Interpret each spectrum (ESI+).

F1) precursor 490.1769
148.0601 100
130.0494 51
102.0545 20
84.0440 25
Probably not a sample metabolite as such: magnesium adduct ion, MgC17H30N4O11+. Confidence 0.56. Observed at 1.7 min.

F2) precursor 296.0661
134.1661 4
125.1518 5
104.1065 100 C5H14NO+ (loss of C3H6KO5P)
86.0960 25 C5H12N+
[M+K]+ of C8H20NO6P; best candidate, uncertain: Glycero-3-phosphocholine, C[N+](C)(C)CCOP(=O)([O-])OCC(O)CO. Confidence 0.63. Observed at 1.7 min.
Ranked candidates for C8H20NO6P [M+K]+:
- Glycero-3-phosphocholine, C[N+](C)(C)CCOP(=O)([O-])OCC(O)CO 0.63
- other 0.37

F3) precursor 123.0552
123.0548 82 precursor
106.0282 16 C6H4NO+ (loss of NH3)
96.0440 54 C5H6NO+ (loss of HCN)
95.0486 5
80.0491 100 C5H6N+ (loss of HNCO)
Likely Nicotinamide, NC(=O)c1cccnc1 (C6H6N2O, [M+H]+). Confidence 0.88. Observed at 1.8 min.
Ranked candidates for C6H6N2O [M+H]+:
- Nicotinamide, NC(=O)c1cccnc1 0.88
- other 0.12

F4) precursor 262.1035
200.0555 4 C8H10NO5+ (loss of CH6N2O)
199.0710 4
182.0445 29 C8H8NO4+ (loss of CH8N2O2)
181.0608 4
156.0649 5 C7H10NO3+ (loss of C2H6N2O3)
154.0494 14 C7H8NO3+ (loss of C2H8N2O3)
140.0340 3
136.0387 6 C7H6NO2+ (loss of C2H10N2O4)
133.0603 43 C4H9N2O3+ (loss of C5H7NO3)
130.0494 29 C5H8NO3+ (loss of C4H8N2O3)
116.0337 25 C4H6NO3+ (loss of C5H10N2O3)
102.0546 4 C4H8NO2+ (loss of C5H8N2O4)
88.0389 17 C3H6NO2+ (loss of C6H10N2O4)
87.0549 83 C3H7N2O+ (loss of C6H9NO5)
84.0440 100 C4H6NO+ (loss of C5H10N2O5)
[M+H]+ of C9H15N3O6; best candidate, uncertain: gamma-Glutamylasparagine, NC(=O)CC(NC(=O)CCC(N)C(=O)O)C(=O)O. Confidence 0.69. Observed at 1.7 min.
Ranked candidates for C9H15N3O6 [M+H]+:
- gamma-Glutamylasparagine, NC(=O)CC(NC(=O)CCC(N)C(=O)O)C(=O)O 0.69
- glu-asn, NC(=O)CC(NC(=O)C(N)CCC(=O)O)C(=O)O 0.03
- other 0.28

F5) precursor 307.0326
254.0668 6
226.0706 7
208.0603 7
201.7856 4
195.0043 19 C5H8O6P+ (loss of C4H4N2O2)
179.0446 48 C8H7N2O3+ (loss of CH5O5P)
176.9957 5
168.0654 10 C8H10NO3+ (loss of CH2NO5P)
166.0498 8 C8H8NO3+ (loss of CH4NO5P)
164.9943 15 C4H6O5P+ (loss of C5H6N2O3)
148.0387 24 C8H6NO2+ (loss of CH6NO6P)
139.0380 7 C7H7O3+ (loss of C2H5N2O5P)
136.0388 67 C7H6NO2+ (loss of C2H6NO6P)
113.0340 100 C4H5N2O2+ (loss of C5H7O6P)
110.0230 7 C5H4NO2+ (loss of C4H8NO6P)
108.0442 8 C6H6NO+ (loss of C3H6NO7P)
98.9836 50 H4O4P+
97.0279 16 C5H5O2+
85.0281 6 C4H5O2+
C9H12N2O8P+; most likely C9H11N2O8P as [M+H]+. No structure assigned. Confidence 0.70. Observed at 1.8 min.
Ranked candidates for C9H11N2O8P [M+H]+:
- O=C1CC2OCC3OC(C4OP(=O)(O)OC34)N2C(=O)N1 0.11
- O=c1ccn2c(n1)OC1C(OP(=O)(O)O)C(CO)OC12 (in silico) 0.04
- other 0.85

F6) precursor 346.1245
214.0826 20
197.0559 26 C8H9N2O4+ (loss of C5H11NO4)
168.0767 8 C7H10N3O2+ (loss of C6H10O6)
153.0406 7
152.0566 100 C7H8N2O2+•
[M+H]+ of C13H19N3O8; best candidate, uncertain: 3-(3-amino-3-carboxypropyl)uridine, NC(CCn1c(=O)ccn(C2OC(CO)C(O)C2O)c1=O)C(=O)O. Confidence 0.68. Observed at 1.8 min.
Ranked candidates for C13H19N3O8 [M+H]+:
- 3-(3-amino-3-carboxypropyl)uridine, NC(CCn1c(=O)ccn(C2OC(CO)C(O)C2O)c1=O)C(=O)O 0.68
- other 0.32

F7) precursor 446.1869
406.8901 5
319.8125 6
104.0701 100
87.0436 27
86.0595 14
Low-mass fragments fit 104.0701 C4H10NO2+, 87.0436 C4H7O2+, 86.0595 C4H8NO+. Candidate ion formulas, none certain: C16H32NO13+ (score 0.76, explains 80%). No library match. Observed at 1.8 min.

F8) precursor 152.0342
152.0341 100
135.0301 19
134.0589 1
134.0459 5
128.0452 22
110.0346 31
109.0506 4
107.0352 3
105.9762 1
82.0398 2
Low-mass fragments fit 135.0301 C5H3N4O+, 110.0346 C4H4N3O+, 107.0352 C4H3N4+, 82.0398 C3H4N3+. No confident formula. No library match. Observed at 1.8 min.

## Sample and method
Source: Sorghum bicolor
Mass spectrometer: Orbitrap Fusion
Sample: method: HSS T3 reversed-phase LC, positive ESI, Orbitrap Fusion; material: root; strain: accession PI56
Title: Sorghum Root Metabolomics
Tags: Sorghum, root, plant
